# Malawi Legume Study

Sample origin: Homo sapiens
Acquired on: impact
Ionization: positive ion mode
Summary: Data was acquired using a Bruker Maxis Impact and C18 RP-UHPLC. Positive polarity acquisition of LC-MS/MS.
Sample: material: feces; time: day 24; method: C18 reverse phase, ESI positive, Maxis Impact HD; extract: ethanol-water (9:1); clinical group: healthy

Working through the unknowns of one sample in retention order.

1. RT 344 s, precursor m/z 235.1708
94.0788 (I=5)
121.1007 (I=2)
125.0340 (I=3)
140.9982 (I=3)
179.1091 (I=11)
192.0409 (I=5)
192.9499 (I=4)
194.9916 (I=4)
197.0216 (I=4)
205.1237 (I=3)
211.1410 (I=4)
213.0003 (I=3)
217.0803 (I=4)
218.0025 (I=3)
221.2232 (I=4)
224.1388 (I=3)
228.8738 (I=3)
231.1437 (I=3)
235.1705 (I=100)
Ion formula C15H23O2+; adduct and structure open. This scan alone may not settle the call.

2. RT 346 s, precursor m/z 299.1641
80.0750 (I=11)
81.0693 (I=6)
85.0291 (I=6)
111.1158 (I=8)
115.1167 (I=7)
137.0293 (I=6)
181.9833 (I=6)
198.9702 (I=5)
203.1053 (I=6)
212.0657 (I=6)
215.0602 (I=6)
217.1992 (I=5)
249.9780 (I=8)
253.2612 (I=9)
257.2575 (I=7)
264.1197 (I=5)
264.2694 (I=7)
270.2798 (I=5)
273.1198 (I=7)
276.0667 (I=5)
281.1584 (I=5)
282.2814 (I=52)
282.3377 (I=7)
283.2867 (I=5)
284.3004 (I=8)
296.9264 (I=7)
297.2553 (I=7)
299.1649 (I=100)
Low-mass fragments fit 111.1158 C8H15+, 85.0291 C4H5O2+. Formula: undetermined. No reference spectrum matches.

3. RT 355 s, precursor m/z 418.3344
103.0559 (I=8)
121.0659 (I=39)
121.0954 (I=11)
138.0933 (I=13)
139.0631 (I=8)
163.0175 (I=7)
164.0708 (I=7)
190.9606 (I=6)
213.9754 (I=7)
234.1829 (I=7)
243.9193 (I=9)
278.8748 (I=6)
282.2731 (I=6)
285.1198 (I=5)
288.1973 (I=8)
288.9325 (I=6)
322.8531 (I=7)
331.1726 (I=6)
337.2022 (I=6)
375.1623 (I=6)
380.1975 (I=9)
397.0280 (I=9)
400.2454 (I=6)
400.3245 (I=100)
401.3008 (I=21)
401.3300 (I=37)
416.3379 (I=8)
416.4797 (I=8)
Tentative composition C26H44NO3+. This scan alone may not settle the call.

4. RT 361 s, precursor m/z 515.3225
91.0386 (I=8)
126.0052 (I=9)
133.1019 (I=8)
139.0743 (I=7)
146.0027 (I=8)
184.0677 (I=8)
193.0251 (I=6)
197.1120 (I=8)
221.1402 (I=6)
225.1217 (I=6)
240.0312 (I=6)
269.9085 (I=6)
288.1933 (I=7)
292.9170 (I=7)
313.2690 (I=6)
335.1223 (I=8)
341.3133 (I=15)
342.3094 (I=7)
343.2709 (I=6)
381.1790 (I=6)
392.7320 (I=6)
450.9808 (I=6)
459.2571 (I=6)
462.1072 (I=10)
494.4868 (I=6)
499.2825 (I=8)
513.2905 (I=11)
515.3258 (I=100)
Tentative composition C29H49NaO4P+. Another ion of the same compound would help confirm this.

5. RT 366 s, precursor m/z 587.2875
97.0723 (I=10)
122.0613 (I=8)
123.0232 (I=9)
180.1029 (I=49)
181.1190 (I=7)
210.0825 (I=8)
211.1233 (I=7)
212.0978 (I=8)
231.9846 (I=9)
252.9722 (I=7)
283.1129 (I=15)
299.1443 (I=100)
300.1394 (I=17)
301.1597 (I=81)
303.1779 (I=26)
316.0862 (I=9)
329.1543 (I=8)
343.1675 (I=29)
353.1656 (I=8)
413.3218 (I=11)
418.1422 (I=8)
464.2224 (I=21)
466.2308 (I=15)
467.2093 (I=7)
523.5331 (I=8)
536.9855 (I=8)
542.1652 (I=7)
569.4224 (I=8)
Tentative composition C33H39N4O6+. Likely class: Tetrapyrroles and derivatives.
Peak formulas, by exact mass: 467.2093 C28H27N4O3+; 466.2308 C26H32N3O5+; 464.2224 C31H30NO3+; 418.1422 C23H20N3O5+; 353.1656 C24H21N2O+; 329.1543 C23H21O2+; 301.1597 C22H21O+; 300.1394 C21H18NO+; 299.1443 C22H19O+; 283.1129 C21H15O+; 211.1233 C14H15N2+; 181.1190 C6H17N2O4+; 180.1029 C10H14NO2+

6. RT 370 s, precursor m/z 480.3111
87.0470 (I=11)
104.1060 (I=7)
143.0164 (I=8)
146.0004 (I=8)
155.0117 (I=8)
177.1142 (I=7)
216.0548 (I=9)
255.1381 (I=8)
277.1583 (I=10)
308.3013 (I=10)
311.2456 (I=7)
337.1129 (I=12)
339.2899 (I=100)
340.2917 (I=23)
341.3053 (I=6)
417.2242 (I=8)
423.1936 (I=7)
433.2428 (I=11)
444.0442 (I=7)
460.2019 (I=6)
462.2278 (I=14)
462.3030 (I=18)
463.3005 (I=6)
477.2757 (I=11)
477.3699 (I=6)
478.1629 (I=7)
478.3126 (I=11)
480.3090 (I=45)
Ion formula C23H47NO7P+; adduct and structure open.

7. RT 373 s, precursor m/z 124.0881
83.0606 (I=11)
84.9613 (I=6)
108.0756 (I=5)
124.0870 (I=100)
Tentative composition C6H10N3+. This scan alone may not settle the call.
Peak formulas, by exact mass: 124.0870 C6H10N3+ precursor; 83.0606 C4H7N2+

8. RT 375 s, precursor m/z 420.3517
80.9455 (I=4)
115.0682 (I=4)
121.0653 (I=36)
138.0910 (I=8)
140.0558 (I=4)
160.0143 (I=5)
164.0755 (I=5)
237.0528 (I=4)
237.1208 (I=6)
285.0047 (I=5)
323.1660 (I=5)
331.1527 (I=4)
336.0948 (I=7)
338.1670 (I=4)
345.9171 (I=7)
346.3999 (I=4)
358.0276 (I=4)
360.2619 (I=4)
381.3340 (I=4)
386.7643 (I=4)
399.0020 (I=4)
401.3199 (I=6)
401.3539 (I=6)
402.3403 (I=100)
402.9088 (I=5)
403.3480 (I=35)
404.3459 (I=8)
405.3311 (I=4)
Tentative composition C23H50NO3S+.
Peak formulas, by exact mass: 402.3403 C23H48NO2S+; 138.0910 C8H12NO+; 121.0653 C8H9O+
